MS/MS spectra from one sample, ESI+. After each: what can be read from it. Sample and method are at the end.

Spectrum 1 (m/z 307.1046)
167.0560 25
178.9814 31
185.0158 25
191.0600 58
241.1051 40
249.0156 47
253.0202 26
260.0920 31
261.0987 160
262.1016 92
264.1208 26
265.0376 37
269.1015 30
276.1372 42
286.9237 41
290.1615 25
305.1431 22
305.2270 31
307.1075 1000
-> Ion formula probably C18H15N2O3+. This scan alone may not settle the call. RT 160 s.

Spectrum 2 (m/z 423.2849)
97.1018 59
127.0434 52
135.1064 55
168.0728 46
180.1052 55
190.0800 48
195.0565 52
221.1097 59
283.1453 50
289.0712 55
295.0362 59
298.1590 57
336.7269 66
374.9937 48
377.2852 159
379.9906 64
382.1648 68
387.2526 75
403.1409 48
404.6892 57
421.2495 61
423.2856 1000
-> Ion formula probably C20H43N2O5S+. This scan alone may not settle the call. RT 225 s.

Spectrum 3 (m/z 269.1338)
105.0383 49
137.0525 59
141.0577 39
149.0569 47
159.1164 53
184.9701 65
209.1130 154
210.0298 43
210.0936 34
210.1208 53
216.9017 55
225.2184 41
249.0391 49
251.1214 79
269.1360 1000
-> The ion is C12H22NaO5+. This ion alone may not settle the call. RT 230 s.

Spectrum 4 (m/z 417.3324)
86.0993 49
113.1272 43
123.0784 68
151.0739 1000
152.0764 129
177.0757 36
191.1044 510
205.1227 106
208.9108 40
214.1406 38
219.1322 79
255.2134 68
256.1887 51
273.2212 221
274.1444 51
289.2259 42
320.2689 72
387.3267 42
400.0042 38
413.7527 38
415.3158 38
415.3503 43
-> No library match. Formula candidates: C22H45N2O5+ 0.28. RT 333 s.

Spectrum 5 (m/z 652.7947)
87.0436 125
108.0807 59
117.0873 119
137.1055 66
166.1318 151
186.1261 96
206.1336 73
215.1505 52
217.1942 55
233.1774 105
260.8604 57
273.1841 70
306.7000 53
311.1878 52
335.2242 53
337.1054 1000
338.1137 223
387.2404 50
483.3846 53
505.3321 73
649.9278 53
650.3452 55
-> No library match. No formula scored well. By mass alone: 108.0807 C7H10N+, 87.0436 C4H7O2+. RT 336 s.

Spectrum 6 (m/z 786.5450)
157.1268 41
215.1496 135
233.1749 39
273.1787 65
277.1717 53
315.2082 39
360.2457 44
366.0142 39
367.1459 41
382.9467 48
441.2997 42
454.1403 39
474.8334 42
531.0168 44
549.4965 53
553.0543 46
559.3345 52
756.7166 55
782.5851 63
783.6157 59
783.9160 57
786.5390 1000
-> Ion formula probably C46H77NO7P+. This ion alone may not settle the call. RT 372 s.

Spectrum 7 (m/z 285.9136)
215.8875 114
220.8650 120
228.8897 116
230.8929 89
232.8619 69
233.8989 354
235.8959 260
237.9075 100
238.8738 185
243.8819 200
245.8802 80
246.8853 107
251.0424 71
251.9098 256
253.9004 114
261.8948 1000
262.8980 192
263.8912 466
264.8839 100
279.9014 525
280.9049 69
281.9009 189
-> Likely inorganic or metal-containing ion. RT 417 s.

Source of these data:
Sample origin: Homo sapiens
Mass spectrometer: maXis
Material: feces
Clinical group: healthy
Data set: DrugMetabolism
Keywords: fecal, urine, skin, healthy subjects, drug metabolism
